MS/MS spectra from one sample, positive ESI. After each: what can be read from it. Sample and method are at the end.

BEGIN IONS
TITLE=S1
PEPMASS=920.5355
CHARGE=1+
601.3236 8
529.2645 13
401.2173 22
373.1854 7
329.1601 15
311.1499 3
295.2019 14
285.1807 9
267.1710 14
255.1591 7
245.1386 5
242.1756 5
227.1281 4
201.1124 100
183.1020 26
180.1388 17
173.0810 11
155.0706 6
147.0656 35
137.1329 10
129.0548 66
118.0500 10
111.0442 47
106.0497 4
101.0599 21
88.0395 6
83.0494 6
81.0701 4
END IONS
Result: By mass alone: 155.0706 C8H11O3+, 147.0656 C6H11O4+, 137.1329 C10H17+, 129.0548 C6H9O3+, 118.0500 C4H8NO3+, 111.0442 C6H7O2+, 101.0599 C5H9O2+, 88.0395 C3H6NO2+, 83.0494 C5H7O+. Observed at 334 s.

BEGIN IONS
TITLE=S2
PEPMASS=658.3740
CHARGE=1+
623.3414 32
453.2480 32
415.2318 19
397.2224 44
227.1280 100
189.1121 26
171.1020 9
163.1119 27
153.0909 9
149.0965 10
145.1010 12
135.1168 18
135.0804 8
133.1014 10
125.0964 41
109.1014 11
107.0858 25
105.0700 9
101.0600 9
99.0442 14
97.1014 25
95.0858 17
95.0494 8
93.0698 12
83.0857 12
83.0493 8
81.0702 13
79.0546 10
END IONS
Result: By mass alone: 171.1020 C9H15O3+, 163.1119 C11H15O+, 149.0965 C10H13O+, 145.1010 C11H13+, 135.1168 C10H15+, 135.0804 C9H11O+, 133.1014 C10H13+, 125.0964 C8H13O+, 109.1014 C8H13+, 107.0858 C8H11+, 105.0700 C8H9+, 101.0600 C5H9O2+, 99.0442 C5H7O2+, 97.1014 C7H13+, 95.0858 C7H11+, 95.0494 C6H7O+, 93.0698 C7H9+, 83.0857 C6H11+, 83.0493 C5H7O+, 81.0702 C6H9+, 79.0546 C6H7+. Observed at 335 s.

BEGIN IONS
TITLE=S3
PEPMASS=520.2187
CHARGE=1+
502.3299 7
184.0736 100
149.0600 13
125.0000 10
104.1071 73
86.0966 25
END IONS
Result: By mass alone: 104.1071 C5H14NO+, 86.0966 C5H12N+. Observed at 335 s.

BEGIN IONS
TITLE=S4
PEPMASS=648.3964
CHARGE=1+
613.3611 29 C32H53O11+ (H2O + NH3 lost)
595.3480 27 C32H51O10+ (2 H2O + NH3 lost)
577.3355 10
443.2644 46 C23H39O8+
425.2551 51 C23H37O7+
415.2331 29 C21H35O8+
397.2225 23 C21H33O7+
255.1596 47 C14H23O4+
245.1390 11 C12H21O5+
227.1283 100 C12H19O4+
217.1439 30 C11H21O4+
189.1123 65 C9H17O4+
171.1013 16 C9H15O3+
153.1276 17 C10H17O+
153.0912 21 C9H13O2+
135.1169 32 C10H15+
135.0807 8 C9H11O+
125.0964 69 C8H13O+
115.0754 9 C6H11O2+
111.0804 8 C7H11O+
109.1013 16 C8H13+
107.0859 30 C8H11+
97.1014 49 C7H13+
95.0857 13 C7H11+
93.0701 13 C7H9+
83.0858 19 C6H11+
81.0702 11 C6H9+
79.0546 9 C6H7+
END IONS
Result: Best ion formula, uncertain: C32H58NO12+. Observed at 335 s.

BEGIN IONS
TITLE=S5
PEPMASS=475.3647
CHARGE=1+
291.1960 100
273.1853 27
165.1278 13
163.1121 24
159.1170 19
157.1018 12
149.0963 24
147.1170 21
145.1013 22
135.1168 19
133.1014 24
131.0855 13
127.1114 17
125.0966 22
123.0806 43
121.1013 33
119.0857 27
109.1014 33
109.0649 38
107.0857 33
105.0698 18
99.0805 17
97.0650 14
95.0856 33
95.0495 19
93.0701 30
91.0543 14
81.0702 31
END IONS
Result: Candidate ion formulas, none certain: C26H51O7+ (86% of fragment height). By mass alone: 165.1278 C11H17O+, 163.1121 C11H15O+, 159.1170 C12H15+, 157.1018 C12H13+, 149.0963 C10H13O+, 147.1170 C11H15+, 145.1013 C11H13+, 135.1168 C10H15+, 133.1014 C10H13+, 131.0855 C10H11+, 125.0966 C8H13O+, 123.0806 C8H11O+, 121.1013 C9H13+, 119.0857 C9H11+, 109.1014 C8H13+, 109.0649 C7H9O+, 107.0857 C8H11+, 105.0698 C8H9+, 99.0805 C6H11O+, 97.0650 C6H9O+, 95.0856 C7H11+, 95.0495 C6H7O+, 93.0701 C7H9+, 91.0543 C7H7+, 81.0702 C6H9+. Observed at 336 s.

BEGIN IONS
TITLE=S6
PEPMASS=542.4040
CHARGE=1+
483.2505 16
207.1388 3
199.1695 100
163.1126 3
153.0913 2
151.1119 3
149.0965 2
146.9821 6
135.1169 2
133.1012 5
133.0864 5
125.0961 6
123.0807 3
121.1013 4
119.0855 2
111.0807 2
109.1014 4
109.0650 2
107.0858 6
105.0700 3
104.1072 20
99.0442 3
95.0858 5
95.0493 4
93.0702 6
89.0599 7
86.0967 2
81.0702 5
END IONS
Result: By mass alone: 133.0864 C6H13O3+, 125.0961 C8H13O+, 107.0858 C8H11+, 104.1072 C5H14NO+, 93.0702 C7H9+, 89.0599 C4H9O2+. Observed at 337 s.

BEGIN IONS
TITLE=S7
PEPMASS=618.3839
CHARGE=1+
583.3488 33 C31H51O10+ (H2O + NH3 lost)
415.2333 25 C21H35O8+
413.2544 46 C22H37O7+
407.2516 5
397.2225 28 C21H33O7+
395.2439 6 C22H35O6+
245.1384 10 C12H21O5+
227.1283 100 C12H19O4+
189.1125 53 C9H17O4+
187.1331 16 C10H19O3+
171.1020 16 C9H15O3+
153.0910 10 C9H13O2+
151.1122 5 C10H15O+
143.1179 5
135.0809 8 C9H11O+
133.1013 11 C10H13+
125.0963 59 C8H13O+
123.1170 29 C9H15+
111.0806 5 C7H11O+
109.1015 11 C8H13+
107.0857 17 C8H11+
97.1014 39 C7H13+
95.0857 7 C7H11+
93.0702 10 C7H9+
89.0599 6 C4H9O2+
83.0858 16 C6H11+
81.0702 20 C6H9+
79.0547 5 C6H7+
END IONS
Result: Best ion formula, uncertain: C31H56NO11+. Observed at 337 s.

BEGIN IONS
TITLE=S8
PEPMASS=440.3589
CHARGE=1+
423.3318 41 C22H47O7+ (NH3 lost)
292.1987 25
291.1952 16
283.1755 18 C12H27O7+
177.1124 14 C8H17O4+
173.1541 100 C10H21O2+
151.1120 13 C10H15O+
137.0965 13 C9H13O+
133.1016 19 C10H13+
133.0863 51 C6H13O3+
125.0965 21 C8H13O+
123.0805 14 C8H11O+
121.1014 13 C9H13+
119.0858 14 C9H11+
117.0912 45 C6H13O2+
115.1121 78 C7H15O+
109.1015 13 C8H13+
109.0649 28 C7H9O+
107.0858 27 C8H11+
105.0704 15 C8H9+
95.0857 26 C7H11+
93.0701 35 C7H9+
91.0545 20 C7H7+
89.0600 85 C4H9O2+
85.1014 43 C6H13+
83.0856 13 C6H11+
81.0704 27 C6H9+
79.0545 12 C6H7+
END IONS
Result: Likely formula C22H46O7 ([M+NH4]+, ion C22H50NO7+). Class: Organooxygen compounds. A better scan would help confirm this. (p = 0.90). Observed at 338 s.
Chance of each structure for C22H46O7 [M+NH4]+: 0.09 CCCCCCCCOCCOCCOCCOCCOCCOCCOCC; 0.07 CCCCCCCCCCOCCOCCOCCOCCOCCOCCO; 0.84 none of these

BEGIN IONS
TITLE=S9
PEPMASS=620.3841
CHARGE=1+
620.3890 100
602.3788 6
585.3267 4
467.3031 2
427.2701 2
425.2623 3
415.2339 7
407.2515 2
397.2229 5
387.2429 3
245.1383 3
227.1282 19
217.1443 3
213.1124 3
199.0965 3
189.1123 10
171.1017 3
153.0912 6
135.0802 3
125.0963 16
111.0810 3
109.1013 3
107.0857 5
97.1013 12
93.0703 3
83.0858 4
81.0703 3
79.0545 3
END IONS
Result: By mass alone: 171.1017 C9H15O3+, 125.0963 C8H13O+, 111.0810 C7H11O+, 109.1013 C8H13+, 107.0857 C8H11+, 97.1013 C7H13+, 93.0703 C7H9+, 83.0858 C6H11+, 81.0703 C6H9+, 79.0545 C6H7+. Observed at 339 s.

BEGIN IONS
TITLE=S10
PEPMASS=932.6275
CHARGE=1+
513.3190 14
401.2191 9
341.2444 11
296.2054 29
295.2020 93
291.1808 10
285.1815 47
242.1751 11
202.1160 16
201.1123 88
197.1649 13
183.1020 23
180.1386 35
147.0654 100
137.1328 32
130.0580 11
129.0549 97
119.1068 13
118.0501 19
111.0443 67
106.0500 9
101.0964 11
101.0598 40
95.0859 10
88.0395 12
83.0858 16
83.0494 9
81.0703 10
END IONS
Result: By mass alone: 147.0654 C6H11O4+, 137.1328 C10H17+, 129.0549 C6H9O3+, 119.1068 C6H15O2+, 118.0501 C4H8NO3+, 111.0443 C6H7O2+, 106.0500 C3H8NO3+, 101.0964 C6H13O+, 101.0598 C5H9O2+, 95.0859 C7H11+, 88.0395 C3H6NO2+, 83.0858 C6H11+, 83.0494 C5H7O+, 81.0703 C6H9+. Observed at 340 s.

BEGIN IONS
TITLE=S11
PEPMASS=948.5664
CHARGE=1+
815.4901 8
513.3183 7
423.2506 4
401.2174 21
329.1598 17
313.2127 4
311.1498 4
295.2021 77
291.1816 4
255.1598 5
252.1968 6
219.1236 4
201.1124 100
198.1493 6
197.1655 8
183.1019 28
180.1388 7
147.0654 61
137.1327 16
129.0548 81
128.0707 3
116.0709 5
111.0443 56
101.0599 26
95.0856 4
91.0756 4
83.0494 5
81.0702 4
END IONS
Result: By mass alone: 147.0654 C6H11O4+, 137.1327 C10H17+, 129.0548 C6H9O3+, 116.0709 C5H10NO2+, 111.0443 C6H7O2+, 101.0599 C5H9O2+. Observed at 341 s.

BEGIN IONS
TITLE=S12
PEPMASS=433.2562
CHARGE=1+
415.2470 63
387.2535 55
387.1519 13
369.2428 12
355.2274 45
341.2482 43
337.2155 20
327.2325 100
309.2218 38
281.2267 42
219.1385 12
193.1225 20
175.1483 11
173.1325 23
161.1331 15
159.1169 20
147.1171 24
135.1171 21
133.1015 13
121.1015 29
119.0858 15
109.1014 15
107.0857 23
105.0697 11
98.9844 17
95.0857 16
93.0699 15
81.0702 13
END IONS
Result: By mass alone: 173.1325 C13H17+, 161.1331 C12H17+, 159.1169 C12H15+, 147.1171 C11H15+, 135.1171 C10H15+, 133.1015 C10H13+, 121.1015 C9H13+, 119.0858 C9H11+, 109.1014 C8H13+, 107.0857 C8H11+, 105.0697 C8H9+, 95.0857 C7H11+, 93.0699 C7H9+, 81.0702 C6H9+. Observed at 342 s.

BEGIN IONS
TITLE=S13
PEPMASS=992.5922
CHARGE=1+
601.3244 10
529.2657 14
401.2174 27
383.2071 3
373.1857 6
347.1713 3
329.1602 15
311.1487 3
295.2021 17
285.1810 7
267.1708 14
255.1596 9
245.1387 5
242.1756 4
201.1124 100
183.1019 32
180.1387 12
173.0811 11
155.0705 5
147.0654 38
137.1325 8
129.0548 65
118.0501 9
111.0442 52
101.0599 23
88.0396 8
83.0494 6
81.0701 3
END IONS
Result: By mass alone: 173.0811 C8H13O4+, 147.0654 C6H11O4+, 137.1325 C10H17+, 129.0548 C6H9O3+, 118.0501 C4H8NO3+, 111.0442 C6H7O2+, 101.0599 C5H9O2+, 88.0396 C3H6NO2+, 83.0494 C5H7O+. Observed at 344 s.

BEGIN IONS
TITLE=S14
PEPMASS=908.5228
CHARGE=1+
801.4244 2
601.3215 5 C30H49O12+
529.2662 4 C26H41O11+
401.2180 18 C20H33O8+
383.2078 3
329.1598 10 C16H25O7+
311.1496 3
258.2789 3
255.1594 11 C14H23O4+
221.0806 2
201.1124 100 C10H17O4+
183.1019 39 C10H15O3+
147.0654 33 C6H11O4+
129.0548 78 C6H9O3+
111.0443 74 C6H7O2+
101.0599 31 C5H9O2+
83.0493 9 C5H7O+
END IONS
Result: Likely formula C44H74O18 ([M+NH4]+, ion C44H78NO18+). (p = 0.75). Observed at 344 s.

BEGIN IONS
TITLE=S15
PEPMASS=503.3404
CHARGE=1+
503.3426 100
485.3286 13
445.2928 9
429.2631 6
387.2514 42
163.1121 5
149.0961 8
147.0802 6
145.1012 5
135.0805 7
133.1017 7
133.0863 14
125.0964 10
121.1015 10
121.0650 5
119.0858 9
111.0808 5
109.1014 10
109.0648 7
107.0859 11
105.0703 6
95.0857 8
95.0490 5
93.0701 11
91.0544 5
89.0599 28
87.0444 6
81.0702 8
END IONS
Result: Precursor loses H2O to 485.3286. By mass alone: 163.1121 C11H15O+, 149.0961 C10H13O+, 145.1012 C11H13+, 135.0805 C9H11O+, 133.1017 C10H13+, 133.0863 C6H13O3+, 125.0964 C8H13O+, 121.1015 C9H13+, 121.0650 C8H9O+, 119.0858 C9H11+, 111.0808 C7H11O+, 109.1014 C8H13+, 109.0648 C7H9O+, 107.0859 C8H11+, 105.0703 C8H9+, 95.0857 C7H11+, 95.0490 C6H7O+, 93.0701 C7H9+, 91.0544 C7H7+, 89.0599 C4H9O2+, 87.0444 C4H7O2+, 81.0702 C6H9+. Observed at 347 s.

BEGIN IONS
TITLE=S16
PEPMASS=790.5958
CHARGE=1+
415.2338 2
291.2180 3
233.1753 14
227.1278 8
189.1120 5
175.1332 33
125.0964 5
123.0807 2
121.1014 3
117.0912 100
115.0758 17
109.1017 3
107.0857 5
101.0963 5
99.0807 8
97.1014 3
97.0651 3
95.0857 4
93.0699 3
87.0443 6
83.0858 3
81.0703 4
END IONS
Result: By mass alone: 117.0912 C6H13O2+, 115.0758 C6H11O2+, 99.0807 C6H11O+, 87.0443 C4H7O2+. Observed at 347 s.

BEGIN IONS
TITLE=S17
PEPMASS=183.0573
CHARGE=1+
183.0574 55 precursor
165.0917 4
155.1069 3
155.0623 4
155.0261 100 C8H8ClO+ (C2H4 lost)
153.0217 4
148.0886 18 C10H12O+•
147.0809 4 C10H11O+ (HCl lost)
143.0260 19 C7H8ClO+ (C3H4 lost)
141.0104 16 C7H6ClO+ (C3H6 lost)
137.0965 3
133.0649 7 C9H9O+ (CH3Cl lost)
127.0310 5 C7H8Cl+ (C3H4O lost)
125.0599 4
125.0155 16 C7H6Cl+ (C3H6O lost)
123.0804 7 C8H11O+ (C2HCl lost)
123.0443 8
119.0857 9 C9H11+ (CHClO lost)
118.9675 3
113.9639 5
113.0153 4
109.1012 2
99.0442 7
97.0649 3
95.0858 4 C7H11+ (C3HClO lost)
95.0493 9 C6H7O+ (C4H5Cl lost)
93.0701 3
91.0543 5 C7H7+ (C3H5ClO lost)
END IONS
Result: Best ion formula, uncertain: C10H12ClO+. (p = 0.81). Observed at 347 s.

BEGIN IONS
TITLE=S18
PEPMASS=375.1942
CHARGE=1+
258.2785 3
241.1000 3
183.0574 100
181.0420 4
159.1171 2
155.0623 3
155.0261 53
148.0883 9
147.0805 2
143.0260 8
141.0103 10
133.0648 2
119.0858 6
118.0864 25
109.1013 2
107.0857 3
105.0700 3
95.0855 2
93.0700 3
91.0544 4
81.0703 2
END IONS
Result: By mass alone: 119.0858 C9H11+, 118.0864 C5H12NO2+. Observed at 348 s.

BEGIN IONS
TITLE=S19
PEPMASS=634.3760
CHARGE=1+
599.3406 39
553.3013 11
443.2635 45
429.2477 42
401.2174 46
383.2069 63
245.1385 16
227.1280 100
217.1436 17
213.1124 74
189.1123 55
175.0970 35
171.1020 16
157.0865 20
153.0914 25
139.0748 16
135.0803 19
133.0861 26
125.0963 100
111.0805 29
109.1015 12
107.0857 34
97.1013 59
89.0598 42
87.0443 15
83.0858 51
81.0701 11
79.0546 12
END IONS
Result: By mass alone: 171.1020 C9H15O3+, 157.0865 C8H13O3+, 153.0914 C9H13O2+, 135.0803 C9H11O+, 133.0861 C6H13O3+, 125.0963 C8H13O+, 111.0805 C7H11O+, 109.1015 C8H13+, 107.0857 C8H11+, 97.1013 C7H13+, 89.0598 C4H9O2+, 87.0443 C4H7O2+, 83.0858 C6H11+, 81.0701 C6H9+, 79.0546 C6H7+. Observed at 349 s.

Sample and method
Organism listed for the study: Homo sapiens
Acquired on: Q Exactive
Preparation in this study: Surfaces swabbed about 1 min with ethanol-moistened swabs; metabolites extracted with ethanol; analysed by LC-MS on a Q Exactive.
Extract: ethanol
Material: surface swab
Setting: house
Data set: Homechem LCMS data
